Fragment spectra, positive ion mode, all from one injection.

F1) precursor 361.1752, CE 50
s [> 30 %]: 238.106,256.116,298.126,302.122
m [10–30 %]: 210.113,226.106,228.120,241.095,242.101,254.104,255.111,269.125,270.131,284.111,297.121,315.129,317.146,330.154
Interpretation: Ion formula probably C19H25N2O5+. Retention time: 0.8 min.

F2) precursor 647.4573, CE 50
s [> 30 %]: 147.117 [C11H15+],647.458 [precursor]
m [10–30 %]: 235.052 [C12H12O3P+],291.114 [C16H20O3P+],299.139,347.178,441.289
w [≤ 10 %]: 71.941,95.049,591.399
Interpretation: [M+H]+ of C42H63O3P; best candidate, uncertain: Irgafos 168, CC(C)(C)c1ccc(OP(Oc2ccc(C(C)(C)C)cc2C(C)(C)C)Oc2ccc(C(C)(C)C)cc2C(C)(C)C)c(C(C)(C)C)c1. Likely class: Benzene and substituted derivatives. Confidence 0.58. Retention time: 0.8 min.
Chance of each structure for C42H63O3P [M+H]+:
0.58 Irgafos 168, CC(C)(C)c1ccc(OP(Oc2ccc(C(C)(C)C)cc2C(C)(C)C)Oc2ccc(C(C)(C)C)cc2C(C)(C)C)c(C(C)(C)C)c1
0.03 tris(3,5-ditert-butylphenyl) phosphite, CC(C)(C)c1cc(OP(Oc2cc(C(C)(C)C)cc(C(C)(C)C)c2)Oc2cc(C(C)(C)C)cc(C(C)(C)C)c2)cc(C(C)(C)C)c1
0.03 tris(2,5-ditert-butylphenyl) phosphite, CC(C)(C)c1ccc(C(C)(C)C)c(OP(Oc2cc(C(C)(C)C)ccc2C(C)(C)C)Oc2cc(C(C)(C)C)ccc2C(C)(C)C)c1
0.36 not listed

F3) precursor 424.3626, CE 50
s [> 30 %]: 57.070 [C4H9+],89.060,133.086,326.274,353.768,387.189
Interpretation: Tentatively Laureth-5, CCCCCCCCCCCCOCCOCCOCCOCCOCCO or a related isomer (C22H46O6, [M+NH4]+). Confidence 0.69. Retention time: 0.8 min.
Chance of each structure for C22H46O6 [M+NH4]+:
0.69 Laureth-5, CCCCCCCCCCCCOCCOCCOCCOCCOCCO
0.31 not listed

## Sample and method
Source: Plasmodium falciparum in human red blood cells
Instrument: Thermo Orbitrap Exploris 240
Material: red blood cells
Strain: PfD7-GFP
Dose: 41 µM
Health: infected
Time: 12 h
Run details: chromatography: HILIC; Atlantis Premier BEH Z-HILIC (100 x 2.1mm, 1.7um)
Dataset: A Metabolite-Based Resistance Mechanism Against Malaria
